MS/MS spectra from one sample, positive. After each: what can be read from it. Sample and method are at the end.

{"id": "F1", "parentMz": 369.1522, "precursorCharge": "1+", "energy": 35, "msms": {"95.930": 1,"131.017": 1,"197.078": [1, "C8H14NaO4+"],"201.112": [1, "C10H17O4+"],"223.094": [1, "C10H16NaO4+"],"241.105": [2, "C10H18NaO5+"],"290.688": 1,"309.167": 2,"311.165": 1,"369.152": [100, "C16H26NaO8+ precursor"]}}
Call: Tentative composition C16H26NaO8+. Estimated probability 0.78. RT = 391 s.
Chance of each structure for C16H26O8 [M+Na]+: 22% 6-[4-(5-carboxypentanoyloxy)butoxy]-6-oxohexanoic acid, O=C(O)CCCCC(=O)OCCCCOC(=O)CCCCC(=O)O; 78% none of these

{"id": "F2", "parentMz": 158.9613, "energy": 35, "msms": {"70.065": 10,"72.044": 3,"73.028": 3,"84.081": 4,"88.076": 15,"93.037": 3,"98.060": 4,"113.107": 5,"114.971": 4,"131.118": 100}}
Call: Likely iron adduct ion: FeC3H5NO3+. A better scan would help confirm this. Estimated probability 0.95. The spectrum may be mixed. RT = 407 s

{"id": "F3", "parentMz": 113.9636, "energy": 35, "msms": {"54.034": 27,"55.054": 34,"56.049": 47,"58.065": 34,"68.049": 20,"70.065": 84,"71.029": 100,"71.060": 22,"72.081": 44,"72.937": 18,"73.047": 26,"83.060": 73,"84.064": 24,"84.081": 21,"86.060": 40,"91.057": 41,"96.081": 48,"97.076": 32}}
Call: No confident match or formula. RT = 406 s

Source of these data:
Sample origin: Homo sapiens
Instrument: Thermo Orbitrap Fusion Lumos Tribrid
Study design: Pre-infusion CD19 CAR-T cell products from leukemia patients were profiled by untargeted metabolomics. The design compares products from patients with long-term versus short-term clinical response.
Sample: clinical group: leukemia; material: pre-infusion CD19 CAR-T cells; method: reversed-phase positive mode; sample source: CAR-T cells; outcome: Short term responders
Title: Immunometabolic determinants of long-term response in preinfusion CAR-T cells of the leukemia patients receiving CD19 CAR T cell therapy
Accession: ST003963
